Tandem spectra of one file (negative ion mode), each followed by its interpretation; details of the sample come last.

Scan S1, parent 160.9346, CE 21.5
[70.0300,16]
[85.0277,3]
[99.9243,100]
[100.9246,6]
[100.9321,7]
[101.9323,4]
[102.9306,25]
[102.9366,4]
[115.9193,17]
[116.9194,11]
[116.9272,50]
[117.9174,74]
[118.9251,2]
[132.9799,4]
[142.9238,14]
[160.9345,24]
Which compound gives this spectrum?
Reads as inorganic or metal-containing ion. The spectrum may be mixed. Retention 40.4 min.

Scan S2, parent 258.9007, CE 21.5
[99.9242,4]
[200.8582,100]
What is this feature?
Reads as inorganic or metal-containing ion. This scan alone may not settle the call. Retention 40.3 min.

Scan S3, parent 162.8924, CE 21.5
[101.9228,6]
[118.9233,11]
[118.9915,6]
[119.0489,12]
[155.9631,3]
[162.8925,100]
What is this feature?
Reads as inorganic or metal-containing ion. This scan alone may not settle the call. Retention 40.5 min.

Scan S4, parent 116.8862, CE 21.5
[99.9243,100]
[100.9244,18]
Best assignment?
Reads as inorganic or metal-containing ion. This scan alone may not settle the call. The spectrum may be mixed. Retention 40.5 min.

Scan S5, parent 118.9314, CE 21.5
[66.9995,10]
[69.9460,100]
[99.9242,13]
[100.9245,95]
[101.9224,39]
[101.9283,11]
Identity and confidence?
Reads as inorganic or metal-containing ion. The spectrum may be mixed. Retention 40.4 min.

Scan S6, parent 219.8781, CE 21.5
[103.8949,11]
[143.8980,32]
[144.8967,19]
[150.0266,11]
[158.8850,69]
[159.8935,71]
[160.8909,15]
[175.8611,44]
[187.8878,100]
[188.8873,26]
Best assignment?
Reads as inorganic or metal-containing ion. Retention 40.5 min.

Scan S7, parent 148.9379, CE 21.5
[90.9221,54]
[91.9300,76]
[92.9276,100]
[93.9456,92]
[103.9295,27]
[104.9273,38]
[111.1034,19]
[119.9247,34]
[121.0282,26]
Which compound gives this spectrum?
Reads as inorganic or metal-containing ion. The spectrum may be mixed. Retention 40.4 min.

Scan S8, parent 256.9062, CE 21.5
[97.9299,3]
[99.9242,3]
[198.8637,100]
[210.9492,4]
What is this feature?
Reads as inorganic or metal-containing ion. This scan alone may not settle the call. Retention 40.4 min.

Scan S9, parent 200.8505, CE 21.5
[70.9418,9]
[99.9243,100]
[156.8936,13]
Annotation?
Reads as inorganic or metal-containing ion. This scan alone may not settle the call. The spectrum may be mixed. Retention 40.4 min.

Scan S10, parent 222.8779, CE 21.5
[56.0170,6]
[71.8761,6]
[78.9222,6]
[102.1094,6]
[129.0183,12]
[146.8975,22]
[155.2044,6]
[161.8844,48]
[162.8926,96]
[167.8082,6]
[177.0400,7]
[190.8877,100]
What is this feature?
Reads as inorganic or metal-containing ion. Retention 40.4 min.

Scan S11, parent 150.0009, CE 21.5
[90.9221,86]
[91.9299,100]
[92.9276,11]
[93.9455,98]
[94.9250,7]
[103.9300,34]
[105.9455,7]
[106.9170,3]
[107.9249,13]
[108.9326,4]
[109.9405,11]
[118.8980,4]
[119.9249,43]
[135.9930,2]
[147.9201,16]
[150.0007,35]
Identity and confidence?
Reads as inorganic or metal-containing ion. The spectrum may be mixed. Retention 40.5 min.

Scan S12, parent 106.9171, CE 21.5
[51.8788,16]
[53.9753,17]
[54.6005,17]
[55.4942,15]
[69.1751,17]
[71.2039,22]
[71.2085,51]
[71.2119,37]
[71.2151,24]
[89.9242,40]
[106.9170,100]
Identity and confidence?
Reads as inorganic or metal-containing ion. This scan alone may not settle the call. Retention 40.4 min.

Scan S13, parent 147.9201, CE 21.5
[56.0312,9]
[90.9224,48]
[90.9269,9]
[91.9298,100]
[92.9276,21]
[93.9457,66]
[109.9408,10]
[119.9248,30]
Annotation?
Reads as inorganic or metal-containing ion. Retention 40.4 min.

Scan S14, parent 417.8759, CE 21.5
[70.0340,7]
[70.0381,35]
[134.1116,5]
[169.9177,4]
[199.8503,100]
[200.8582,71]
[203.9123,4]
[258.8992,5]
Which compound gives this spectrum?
Reads as inorganic or metal-containing ion. Retention 40.4 min.

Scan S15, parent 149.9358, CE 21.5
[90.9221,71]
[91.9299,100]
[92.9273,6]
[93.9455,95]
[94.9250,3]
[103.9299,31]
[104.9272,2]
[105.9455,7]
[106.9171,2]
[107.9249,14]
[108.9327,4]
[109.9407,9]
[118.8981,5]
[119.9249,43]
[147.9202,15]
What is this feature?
Reads as inorganic or metal-containing ion. Retention 40.5 min.

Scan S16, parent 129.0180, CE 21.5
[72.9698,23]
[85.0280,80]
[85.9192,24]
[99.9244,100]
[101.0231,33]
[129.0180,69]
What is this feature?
Reads as inorganic or metal-containing ion. This scan alone may not settle the call. The spectrum may be mixed. Retention 40.4 min.

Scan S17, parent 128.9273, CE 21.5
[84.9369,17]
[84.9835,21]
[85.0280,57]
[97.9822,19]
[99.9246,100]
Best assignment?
Reads as inorganic or metal-containing ion. The spectrum may be mixed. Retention 40.5 min.

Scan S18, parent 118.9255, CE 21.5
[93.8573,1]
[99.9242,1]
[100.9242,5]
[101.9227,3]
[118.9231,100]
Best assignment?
Reads as inorganic or metal-containing ion. The spectrum may be mixed. Retention 40.5 min.

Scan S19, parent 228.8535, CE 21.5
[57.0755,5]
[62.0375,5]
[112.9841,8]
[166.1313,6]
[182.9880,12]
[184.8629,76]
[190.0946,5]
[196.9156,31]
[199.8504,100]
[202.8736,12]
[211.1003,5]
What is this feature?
Reads as inorganic or metal-containing ion. The spectrum may be mixed. Retention 40.3 min.

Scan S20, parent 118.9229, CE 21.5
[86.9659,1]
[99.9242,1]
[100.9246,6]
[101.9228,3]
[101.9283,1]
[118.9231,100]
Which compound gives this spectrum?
Reads as inorganic or metal-containing ion. The spectrum may be mixed. Retention 40.5 min.

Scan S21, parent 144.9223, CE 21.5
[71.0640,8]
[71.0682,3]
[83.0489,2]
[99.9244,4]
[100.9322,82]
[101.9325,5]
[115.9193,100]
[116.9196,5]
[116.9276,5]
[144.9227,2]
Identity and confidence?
Reads as inorganic or metal-containing ion. Retention 40.3 min.

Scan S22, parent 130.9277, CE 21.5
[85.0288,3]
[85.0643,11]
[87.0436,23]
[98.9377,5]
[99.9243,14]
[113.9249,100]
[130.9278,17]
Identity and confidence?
Reads as inorganic or metal-containing ion. Retention 40.5 min.

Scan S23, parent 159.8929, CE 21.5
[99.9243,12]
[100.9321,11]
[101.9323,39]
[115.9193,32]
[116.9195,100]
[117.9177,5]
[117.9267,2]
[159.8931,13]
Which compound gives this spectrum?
Reads as inorganic or metal-containing ion. The spectrum may be mixed. Retention 40.4 min.

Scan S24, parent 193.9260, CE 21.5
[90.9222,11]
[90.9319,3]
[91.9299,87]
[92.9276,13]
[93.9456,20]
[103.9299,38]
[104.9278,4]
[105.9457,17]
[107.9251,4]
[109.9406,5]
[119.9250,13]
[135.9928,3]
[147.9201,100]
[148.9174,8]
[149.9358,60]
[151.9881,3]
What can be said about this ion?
Reads as inorganic or metal-containing ion. Retention 40.3 min.

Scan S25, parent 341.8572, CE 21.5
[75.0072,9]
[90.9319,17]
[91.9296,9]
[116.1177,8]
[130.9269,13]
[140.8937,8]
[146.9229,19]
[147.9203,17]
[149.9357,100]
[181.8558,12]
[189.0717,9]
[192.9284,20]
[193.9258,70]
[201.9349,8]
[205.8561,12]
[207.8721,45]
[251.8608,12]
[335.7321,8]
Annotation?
Reads as inorganic or metal-containing ion. Retention 40.3 min.

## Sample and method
Organism or sample type: Solanum lycopersicum
MS platform: Thermo Q Exactive Plus Orbitrap
Treatment: hypoxia (48 h waterlogging)
Strain: Moneymaker
Material: roots
Extract: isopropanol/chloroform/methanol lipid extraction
Method: C30 reversed phase, negative mode
Study: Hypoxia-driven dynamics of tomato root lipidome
